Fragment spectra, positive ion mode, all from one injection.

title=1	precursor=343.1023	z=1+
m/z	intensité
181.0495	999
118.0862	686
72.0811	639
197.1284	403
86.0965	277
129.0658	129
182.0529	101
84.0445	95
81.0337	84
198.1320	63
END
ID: Precursor loses C6H10O5 to 181.0495. Small ions: 129.0658 C5H9N2O2+, 118.0862 C5H12NO2+, 86.0965 C5H12N+, 84.0445 C4H6NO+, 81.0337 C5H5O+, 72.0811 C4H10N+. Ranked ion formulas (unconfirmed): C9H20N4O8P+ (94% of fragment height). RT 122 s.

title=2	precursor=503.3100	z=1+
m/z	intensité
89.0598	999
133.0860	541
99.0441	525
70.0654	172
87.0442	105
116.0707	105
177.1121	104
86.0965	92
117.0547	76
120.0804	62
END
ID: Small ions: 120.0804 C8H10N+, 117.0547 C5H9O3+, 116.0707 C5H10NO2+, 89.0598 C4H9O2+, 87.0442 C4H7O2+, 86.0965 C5H12N+, 70.0654 C4H8N+. Ranked ion formulas (unconfirmed): C28H43N2O6+ (92% of fragment height). RT 123 s.

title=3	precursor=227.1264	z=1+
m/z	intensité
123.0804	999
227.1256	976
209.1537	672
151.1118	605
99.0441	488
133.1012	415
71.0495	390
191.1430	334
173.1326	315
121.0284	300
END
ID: Small ions: 173.1326 C13H17+, 133.1012 C10H13+, 71.0495 C4H7O+. RT 124 s.

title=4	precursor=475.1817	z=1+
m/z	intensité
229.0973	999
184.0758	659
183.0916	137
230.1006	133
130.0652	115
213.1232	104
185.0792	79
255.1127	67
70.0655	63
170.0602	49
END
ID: Small ions: 130.0652 C9H8N+, 70.0655 C4H8N+. RT 124 s.

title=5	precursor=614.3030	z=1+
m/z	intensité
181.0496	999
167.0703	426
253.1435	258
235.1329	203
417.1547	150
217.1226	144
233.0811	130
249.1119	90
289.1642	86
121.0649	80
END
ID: [M+NH4]+ of C26H44O15; a weak lead is CC(CC=CCC(C)C(CC(=O)O)OC1OC(COC2OC(C)C(O)C(O)C2O)C(O)C(O)C1O)C(O)CC(=O)O or something close to it. RT 125 s.
Structure candidates for C26H44O15 [M+NH4]+, most likely first: CC(CC=CCC(C)C(CC(=O)O)OC1OC(COC2OC(C)C(O)C(O)C2O)C(O)C(O)C1O)C(O)CC(=O)O: 0.12 | not listed: 0.88
Fragment ions: 289.1642 C14H25O6+ | 253.1435 C14H21O4+ | 249.1119 C14H17O4+ | 235.1329 C14H19O3+ | 233.0811 C13H13O4+ | 217.1226 C14H17O2+ | 181.0496 C9H9O4+ | 167.0703 C9H11O3+ | 121.0649 C8H9O+

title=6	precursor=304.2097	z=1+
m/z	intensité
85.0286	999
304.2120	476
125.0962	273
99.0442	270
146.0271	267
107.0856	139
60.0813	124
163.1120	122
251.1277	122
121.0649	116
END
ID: Small ions: 107.0856 C8H11+, 85.0286 C4H5O2+, 60.0813 C3H10N+. RT 125 s.

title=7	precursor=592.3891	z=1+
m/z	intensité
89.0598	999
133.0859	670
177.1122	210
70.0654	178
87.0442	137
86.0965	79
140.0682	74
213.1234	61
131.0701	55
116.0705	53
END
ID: Likely formula C26H54O13 ([M+NH4]+, ion C26H58NO13+). RT 125 s.
Structure candidates for C26H54O13 [M+NH4]+, most likely first: CCOCCOCCOCCOCCOCCOCCOCCOCCOCCOCCOCCOCCO: 0.30 | OCCOCCOCCOCCOCCOCCCCOCCOCCOCCOCCOCCOCCO: 0.05 | not listed: 0.65
Fragment ions: 177.1122 C8H17O4+ | 133.0859 C6H13O3+ | 131.0701 C6H11O3+ | 89.0598 C4H9O2+ | 87.0442 C4H7O2+

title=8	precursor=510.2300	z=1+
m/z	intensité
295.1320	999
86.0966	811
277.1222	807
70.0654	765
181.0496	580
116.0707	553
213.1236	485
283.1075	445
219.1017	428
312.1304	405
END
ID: Tentative composition C25H36NO10+. This scan alone may not settle the call. RT 126 s.
Fragment ions: 312.1304 C11H22NO9+ | 277.1222 C19H17O2+ | 219.1017 C13H15O3+ | 181.0496 C9H9O4+

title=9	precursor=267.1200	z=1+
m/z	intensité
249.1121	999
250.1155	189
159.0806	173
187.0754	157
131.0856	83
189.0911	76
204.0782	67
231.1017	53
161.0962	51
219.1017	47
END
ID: Tentative composition C12H20NaO5+. This ion alone may not settle the call. RT 126 s.

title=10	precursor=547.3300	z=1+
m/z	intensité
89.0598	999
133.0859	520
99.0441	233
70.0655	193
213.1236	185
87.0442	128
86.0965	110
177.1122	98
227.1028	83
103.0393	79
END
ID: Small ions: 103.0393 C4H7O3+, 89.0598 C4H9O2+, 87.0442 C4H7O2+, 86.0965 C5H12N+, 70.0655 C4H8N+. RT 126 s.

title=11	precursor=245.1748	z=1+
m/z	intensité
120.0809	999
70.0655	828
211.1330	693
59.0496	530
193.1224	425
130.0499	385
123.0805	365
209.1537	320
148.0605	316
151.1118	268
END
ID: Precursor loses 2 H2O to 209.1537. Small ions: 120.0809 C8H10N+, 70.0655 C4H8N+, 59.0496 C3H7O+. RT 126 s.

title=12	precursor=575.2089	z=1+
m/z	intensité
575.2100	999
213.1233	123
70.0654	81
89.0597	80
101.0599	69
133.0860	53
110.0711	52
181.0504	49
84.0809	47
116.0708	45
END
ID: Small ions: 116.0708 C5H10NO2+, 110.0711 C5H8N3+, 89.0597 C4H9O2+, 84.0809 C5H10N+, 70.0654 C4H8N+. RT 127 s.

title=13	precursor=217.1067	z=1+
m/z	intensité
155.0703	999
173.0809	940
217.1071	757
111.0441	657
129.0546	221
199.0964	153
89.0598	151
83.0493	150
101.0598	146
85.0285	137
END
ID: Tentatively Lactone G (AA-DEG), O=C1CCCCC(=O)OCCOCCO1 (C10H16O5, [M+H]+). RT 127 s.
Structure candidates for C10H16O5 [M+H]+, most likely first: Lactone G (AA-DEG), O=C1CCCCC(=O)OCCOCCO1: 0.62 | not listed: 0.38
Fragment ions: 217.1071 C10H17O5+ (precursor) | 199.0964 C10H15O4+ loss of H2O | 173.0809 C8H13O4+ loss of C2H4O | 155.0703 C8H11O3+ loss of C2H6O2 | 129.0546 C6H9O3+ loss of C4H8O2 | 111.0441 C6H7O2+ | 101.0598 C5H9O2+ | 89.0598 C4H9O2+ | 85.0285 C4H5O2+ | 83.0493 C5H7O+

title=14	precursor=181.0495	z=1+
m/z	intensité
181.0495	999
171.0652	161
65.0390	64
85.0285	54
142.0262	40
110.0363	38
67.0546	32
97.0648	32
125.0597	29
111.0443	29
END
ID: Tentatively Syringic acid, COc1cc(C(=O)O)cc(OC)c1O (C9H10O5, [M+H-H2O]+). RT 127 s.
Structure candidates for C9H10O5 [M+H-H2O]+, most likely first: Syringic acid, COc1cc(C(=O)O)cc(OC)c1O: 0.57 | 3-Hydroxy-4,5-dimethoxybenzoic acid, COc1cc(C(=O)O)cc(O)c1OC: 0.05 | not listed: 0.38
Fragment ions: 181.0495 C9H9O4+ (precursor) | 142.0262 C6H6O4+• | 125.0597 C7H9O2+ loss of C2O2 | 111.0443 C6H7O2+ loss of C3H2O2 | 110.0363 C6H6O2+• | 97.0648 C6H9O+ loss of C3O3 | 85.0285 C4H5O2+ loss of C5H4O2 | 67.0546 C5H7+ | 65.0390 C5H5+

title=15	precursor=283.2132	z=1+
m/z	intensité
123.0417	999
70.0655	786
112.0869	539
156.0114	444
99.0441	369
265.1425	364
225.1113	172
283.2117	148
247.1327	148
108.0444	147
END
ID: Small ions: 70.0655 C4H8N+. RT 127 s.

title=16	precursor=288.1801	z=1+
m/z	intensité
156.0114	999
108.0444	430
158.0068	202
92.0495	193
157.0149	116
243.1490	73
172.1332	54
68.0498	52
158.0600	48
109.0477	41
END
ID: Tentative composition C14H26NO5+. This scan alone may not settle the call. Some main peaks are unassigned, so the spectrum may be mixed. RT 128 s.

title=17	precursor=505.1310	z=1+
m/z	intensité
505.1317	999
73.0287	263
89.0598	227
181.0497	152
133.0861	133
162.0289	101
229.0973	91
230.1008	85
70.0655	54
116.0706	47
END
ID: Small ions: 116.0706 C5H10NO2+, 89.0598 C4H9O2+, 73.0287 C3H5O2+, 70.0655 C4H8N+. RT 129 s.

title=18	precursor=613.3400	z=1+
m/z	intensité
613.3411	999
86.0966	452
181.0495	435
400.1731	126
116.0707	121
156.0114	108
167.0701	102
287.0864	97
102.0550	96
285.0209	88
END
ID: Small ions: 116.0707 C5H10NO2+, 102.0550 C4H8NO2+, 86.0966 C5H12N+. RT 129 s.

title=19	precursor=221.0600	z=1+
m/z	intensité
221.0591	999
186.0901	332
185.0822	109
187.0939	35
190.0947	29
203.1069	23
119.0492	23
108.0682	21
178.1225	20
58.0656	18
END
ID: Likely formula C10H9ClN4 ([M+H]+, ion C10H10ClN4+). This scan alone may not settle the call. RT 130 s.
Structure candidates for C10H9ClN4 [M+H]+, most likely first: 4-N-(5-chloropyrimidin-2-yl)benzene-1,4-diamine, Nc1ccc(Nc2ncc(Cl)cn2)cc1: 0.22 | Nc1ccc(Nc2nccc(Cl)n2)cc1 (in silico): 0.10 | 4-N-(6-chloropyridazin-3-yl)benzene-1,4-diamine, Nc1ccc(Nc2ccc(Cl)nn2)cc1: 0.03 | not listed: 0.65
Fragment ions: 221.0591 C10H10ClN4+ (precursor) | 186.0901 C10H10N4+• | 185.0822 C10H9N4+ loss of HCl

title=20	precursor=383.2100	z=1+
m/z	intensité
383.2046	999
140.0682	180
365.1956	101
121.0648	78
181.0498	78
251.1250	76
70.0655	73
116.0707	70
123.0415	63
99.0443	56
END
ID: Small ions: 116.0707 C5H10NO2+, 99.0443 C5H7O2+, 70.0655 C4H8N+. RT 130 s.

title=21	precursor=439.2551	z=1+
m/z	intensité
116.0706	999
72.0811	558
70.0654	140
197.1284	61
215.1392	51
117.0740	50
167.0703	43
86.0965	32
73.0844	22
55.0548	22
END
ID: Likely formula C21H34N4O6 ([M+H]+, ion C21H35N4O6+). RT 131 s.
Fragment ions: 215.1392 C10H19N2O3+ | 197.1284 C10H17N2O2+ | 167.0703 C9H11O3+ | 116.0706 C5H10NO2+ | 72.0811 C4H10N+ | 70.0654 C4H8N+

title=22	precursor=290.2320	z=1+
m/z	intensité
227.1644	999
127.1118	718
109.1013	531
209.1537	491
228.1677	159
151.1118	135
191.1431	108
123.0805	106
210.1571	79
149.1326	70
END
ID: Likely formula C15H28O4 ([M+NH4]+, ion C15H32NO4+). RT 132 s.
Fragment ions: 227.1644 C13H23O3+ loss of C2H9NO | 209.1537 C13H21O2+ loss of C2H11NO2 | 191.1431 C13H19O+ loss of C2H13NO3 | 151.1118 C10H15O+ | 149.1326 C11H17+ | 127.1118 C8H15O+ | 123.0805 C8H11O+ | 109.1013 C8H13+

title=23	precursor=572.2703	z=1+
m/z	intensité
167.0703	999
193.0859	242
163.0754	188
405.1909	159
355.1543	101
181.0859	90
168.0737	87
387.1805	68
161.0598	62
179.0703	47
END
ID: [M+NH4]+ of C27H38O12; a weak lead is Ssioriside, COc1cc(CC(CO)C(COC2OCC(O)C(O)C2O)Cc2cc(OC)c(O)c(OC)c2)cc(OC)c1O or something close to it. Class: Lignan glycosides. RT 132 s.
Structure candidates for C27H38O12 [M+NH4]+, most likely first: Ssioriside, COc1cc(CC(CO)C(COC2OCC(O)C(O)C2O)Cc2cc(OC)c(O)c(OC)c2)cc(OC)c1O: 0.69 | not listed: 0.31
Fragment ions: 405.1909 C22H29O7+ | 193.0859 C11H13O3+ | 181.0859 C10H13O3+ | 179.0703 C10H11O3+ | 167.0703 C9H11O3+ | 163.0754 C10H11O2+ | 161.0598 C10H9O2+

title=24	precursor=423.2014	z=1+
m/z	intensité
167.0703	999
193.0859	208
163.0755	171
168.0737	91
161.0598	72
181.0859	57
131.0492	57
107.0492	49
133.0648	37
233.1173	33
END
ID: Tentatively 5,5'-Dimethoxysecoisolariciresinol, COc1cc(CC(CO)C(CO)Cc2cc(OC)c(O)c(OC)c2)cc(OC)c1O (C22H30O8, [M+H]+). Class: Dibenzylbutane lignans. RT 132 s.
Structure candidates for C22H30O8 [M+H]+, most likely first: 5,5'-Dimethoxysecoisolariciresinol, COc1cc(CC(CO)C(CO)Cc2cc(OC)c(O)c(OC)c2)cc(OC)c1O: 0.56 | COc1cc(CC(O)C(O)CC(O)CCc2cc(OC)c(O)c(OC)c2)ccc1O: 0.04 | not listed: 0.40
Fragment ions: 193.0859 C11H13O3+ | 181.0859 C10H13O3+ | 167.0703 C9H11O3+ | 163.0755 C10H11O2+ | 161.0598 C10H9O2+ | 131.0492 C9H7O+ | 107.0492 C7H7O+

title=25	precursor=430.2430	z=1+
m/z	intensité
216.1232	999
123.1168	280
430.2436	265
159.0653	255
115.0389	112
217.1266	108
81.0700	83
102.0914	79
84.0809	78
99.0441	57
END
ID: Likely COC(=O)CCC(=O)OCCN1C(C)(C)CC(OC(=O)CCC(=O)OC)CC1(C)C (C21H35NO8, [M+H]+). Class: Carboxylic acids and derivatives. RT 133 s.
Structure candidates for C21H35NO8 [M+H]+, most likely first: COC(=O)CCC(=O)OCCN1C(C)(C)CC(OC(=O)CCC(=O)OC)CC1(C)C: 0.77 | not listed: 0.23
Fragment ions: 430.2436 C21H36NO8+ (precursor) | 216.1232 C10H18NO4+ | 159.0653 C7H11O4+ (*CCOC(=O)CCC(=O)OC) | 123.1168 C9H15+ | 115.0389 C5H7O3+ (*C(=O)CCC(=O)OC) | 102.0914 C5H12NO+ | 99.0441 C5H7O2+ | 84.0809 C5H10N+ tetrahydropyridinium (piperidine type) | 81.0700 C6H9+

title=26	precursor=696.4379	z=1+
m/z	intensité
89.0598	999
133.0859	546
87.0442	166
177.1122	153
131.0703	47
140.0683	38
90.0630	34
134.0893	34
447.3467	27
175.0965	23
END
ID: Likely HO-PEG15-OH, OCCOCCOCCOCCOCCOCCOCCOCCOCCOCCOCCOCCOCCOCCOCCO (C30H62O16, [M+NH4]+). Class: Organooxygen compounds. RT 133 s.
Structure candidates for C30H62O16 [M+NH4]+, most likely first: HO-PEG15-OH, OCCOCCOCCOCCOCCOCCOCCOCCOCCOCCOCCOCCOCCOCCOCCO: 0.89 | not listed: 0.11
Fragment ions: 177.1122 C8H17O4+ (*CCOCCOCCOCCO) | 133.0859 C6H13O3+ (*CCOCCOCCO) | 131.0703 C6H11O3+ | 89.0598 C4H9O2+ (*CCOCCO) | 87.0442 C4H7O2+

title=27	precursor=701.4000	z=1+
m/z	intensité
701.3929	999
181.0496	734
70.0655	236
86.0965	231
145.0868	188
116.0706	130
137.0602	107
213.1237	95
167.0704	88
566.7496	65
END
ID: Small ions: 145.0868 C7H13O3+, 116.0706 C5H10NO2+, 86.0965 C5H12N+, 70.0655 C4H8N+. RT 134 s.

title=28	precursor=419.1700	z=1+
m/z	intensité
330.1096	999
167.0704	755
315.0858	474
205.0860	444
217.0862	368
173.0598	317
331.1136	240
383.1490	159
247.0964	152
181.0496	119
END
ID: Tentatively syringaresinol, COc1cc(C2OCC3C(c4cc(OC)c(O)c(OC)c4)OCC23)cc(OC)c1O (C22H26O8, [M+H]+). RT 135 s.
Structure candidates for C22H26O8 [M+H]+, most likely first: syringaresinol, COc1cc(C2OCC3C(c4cc(OC)c(O)c(OC)c4)OCC23)cc(OC)c1O: 0.65 | not listed: 0.35
Fragment ions: 383.1490 C22H23O6+ loss of 2 H2O | 330.1096 C18H18O6+• | 315.0858 C17H15O6+ | 247.0964 C14H15O4+ | 217.0862 C13H13O3+ | 205.0860 C12H13O3+ | 181.0496 C9H9O4+ | 173.0598 C11H9O2+ | 167.0704 C9H11O3+

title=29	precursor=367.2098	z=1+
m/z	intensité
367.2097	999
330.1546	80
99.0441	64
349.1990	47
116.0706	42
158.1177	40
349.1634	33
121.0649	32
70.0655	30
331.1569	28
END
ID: Precursor loses H2O to 349.1990. Small ions: 116.0706 C5H10NO2+, 70.0655 C4H8N+. RT 135 s.

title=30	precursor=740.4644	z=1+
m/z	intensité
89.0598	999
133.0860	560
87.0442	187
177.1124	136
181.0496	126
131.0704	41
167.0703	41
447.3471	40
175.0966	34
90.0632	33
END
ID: Likely HO-PEG16-OH, OCCOCCOCCOCCOCCOCCOCCOCCOCCOCCOCCOCCOCCOCCOCCOCCO (C32H66O17, [M+NH4]+). Class: Organooxygen compounds. RT 136 s.
Structure candidates for C32H66O17 [M+NH4]+, most likely first: HO-PEG16-OH, OCCOCCOCCOCCOCCOCCOCCOCCOCCOCCOCCOCCOCCOCCOCCOCCO: 0.83 | not listed: 0.17
Fragment ions: 181.0496 C9H9O4+ | 177.1124 C8H17O4+ (*CCOCCOCCOCCO) | 167.0703 C9H11O3+ | 133.0860 C6H13O3+ (*CCOCCOCCO) | 131.0704 C6H11O3+ | 89.0598 C4H9O2+ (*CCOCCO) | 87.0442 C4H7O2+

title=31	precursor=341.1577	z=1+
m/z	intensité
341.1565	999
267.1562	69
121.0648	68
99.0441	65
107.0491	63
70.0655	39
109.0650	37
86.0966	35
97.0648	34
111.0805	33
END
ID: Precursor loses C2H2O3 to 267.1562. Small ions: 86.0966 C5H12N+, 70.0655 C4H8N+. RT 137 s.

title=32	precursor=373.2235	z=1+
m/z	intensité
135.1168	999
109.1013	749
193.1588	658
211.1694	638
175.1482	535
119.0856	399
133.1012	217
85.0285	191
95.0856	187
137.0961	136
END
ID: Likely formula C19H32O7 ([M+H]+, ion C19H33O7+). Class: Fatty Acyls. RT 137 s.
Structure candidates for C19H32O7 [M+H]+, most likely first: CC1=CC(=O)CC(C)(C)C1CCC(C)OC1OC(CO)C(O)C(O)C1O: 0.12 | not listed: 0.88
Fragment ions: 211.1694 C13H23O2+ | 193.1588 C13H21O+ | 175.1482 C13H19+ | 137.0961 C9H13O+ | 135.1168 C10H15+ | 133.1012 C10H13+ | 119.0856 C9H11+ | 109.1013 C8H13+ | 95.0856 C7H11+ | 85.0285 C4H5O2+

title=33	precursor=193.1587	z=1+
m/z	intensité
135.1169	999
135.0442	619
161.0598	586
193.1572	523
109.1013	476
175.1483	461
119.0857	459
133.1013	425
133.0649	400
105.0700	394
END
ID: Precursor loses H2O to 175.1483. Small ions: 135.1169 C10H15+, 133.1013 C10H13+, 119.0857 C9H11+, 109.1013 C8H13+, 105.0700 C8H9+. RT 138 s.

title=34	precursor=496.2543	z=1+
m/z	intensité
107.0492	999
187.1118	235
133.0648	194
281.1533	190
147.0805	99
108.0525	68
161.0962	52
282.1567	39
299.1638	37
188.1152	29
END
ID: [M+NH4]+ of C25H34O9; a weak lead is OCC1OC(OC(CCc2ccc(O)cc2)CC(O)CCc2ccc(O)cc2)C(O)C(O)C1O or something close to it. RT 139 s.
Structure candidates for C25H34O9 [M+NH4]+, most likely first: OCC1OC(OC(CCc2ccc(O)cc2)CC(O)CCc2ccc(O)cc2)C(O)C(O)C1O: 0.52 | OCC1OC(OC(CCc2ccc(O)cc2)C(O)CCCc2ccc(O)cc2)C(O)C(O)C1O: 0.06 | not listed: 0.42
Fragment ions: 187.1118 C13H15O+ | 161.0962 C11H13O+ | 147.0805 C10H11O+ | 133.0648 C9H9O+ | 107.0492 C7H7O+

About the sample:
Source: Homo sapiens
MS platform: Q Exactive
This injection: material: feces; method: C18 reverse phase, positive ESI, Q Exactive; time: day 14; extract: ethanol-water (9:1)
